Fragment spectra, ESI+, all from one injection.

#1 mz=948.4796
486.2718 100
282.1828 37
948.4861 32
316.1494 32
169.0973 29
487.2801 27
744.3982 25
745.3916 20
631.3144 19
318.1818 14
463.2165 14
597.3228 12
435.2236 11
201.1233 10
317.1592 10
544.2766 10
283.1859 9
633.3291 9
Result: Unassigned. Retention time: 4.5 min.

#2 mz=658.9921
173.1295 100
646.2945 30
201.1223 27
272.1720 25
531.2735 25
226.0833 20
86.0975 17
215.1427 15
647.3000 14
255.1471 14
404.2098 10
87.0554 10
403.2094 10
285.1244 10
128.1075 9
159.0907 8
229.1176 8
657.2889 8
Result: Fragments with one fitting formula: 173.1295 C8H17N2O2+, 128.1075 C7H14NO+, 87.0554 C3H7N2O+, 86.0975 C5H12N+. Retention time: 3.7 min.

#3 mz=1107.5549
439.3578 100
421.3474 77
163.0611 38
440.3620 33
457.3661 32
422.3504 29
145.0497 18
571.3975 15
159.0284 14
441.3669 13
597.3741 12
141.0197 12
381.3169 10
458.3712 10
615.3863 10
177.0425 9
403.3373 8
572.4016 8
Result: Tentatively CC1(C)CC2C3=CCC4C5(C)CCC(OC6OC(C(=O)O)C(O)C(O)C6OC6OC(CO)C(O)C(O)C6O)C(C)(CO)C5CCC4(C)C3(C)CCC2(C)C(OC2OCC(O)C(O)C2OC2OC(CO)C(O)C(O)C2O)C1O or a related isomer (C53H86O24, [M+H]+). A better scan would help confirm this. Confidence 0.51. Retention time: 3.9 min.
Fragment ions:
- 141.0197: C6H5O4+
- 145.0497: C6H9O4+
- 163.0611: C6H11O5+
- 381.3169: C27H41O+
- 403.3373: C30H43+
- 421.3474: C30H45O+
- 439.3578: C30H47O2+
Chance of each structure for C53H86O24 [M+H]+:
- Soyasaponin A2, CC1(C)CC2C3=CCC4C5(C)CCC(OC6OC(C(=O)O)C(O)C(O)C6OC6OC(CO)C(O)C(O)C6O)C(C)(CO)C5CCC4(C)C3(C)CCC2(C)C(OC2OCC(O)C(OC3OC(CO)C(O)C(O)C3O)C2O)C1O 30%
- CC1(C)CC2C3=CCC4C5(C)CCC(OC6OC(C(=O)O)C(O)C(O)C6OC6OC(CO)C(O)C(O)C6O)C(C)(CO)C5CCC4(C)C3(C)CCC2(C)C(OC2OCC(O)C(O)C2OC2OC(CO)C(O)C(O)C2O)C1O 13%
- CC1(C)CC2C3=CCC4C5(C)CCC(OC6OC(C(=O)O)C(O)C(O)C6OC6OC(CO)C(O)C(O)C6OC6OC(CO)C(O)C(O)C6O)C(C)(CO)C5CCC4(C)C3(C)CCC2(C)C(OC2OCC(O)C(O)C2O)C1O 10%
- none of these 47%

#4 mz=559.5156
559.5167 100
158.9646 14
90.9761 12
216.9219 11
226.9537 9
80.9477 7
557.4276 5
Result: Reads as inorganic or metal-containing ion. Confidence 0.80. Retention time: 11.9 min.

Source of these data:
Organism or sample type: Mus musculus
Acquired on: maXis
Material: fecal pellet
Treatment: control (no stimulation)
Time: post-injection day 9
Latitude and longitude as deposited: 34.15 N, 118.14 W
Extract: 50% methanol
Method: C18 UHPLC maXis positive
Genotype: ChAT-Cre
Project: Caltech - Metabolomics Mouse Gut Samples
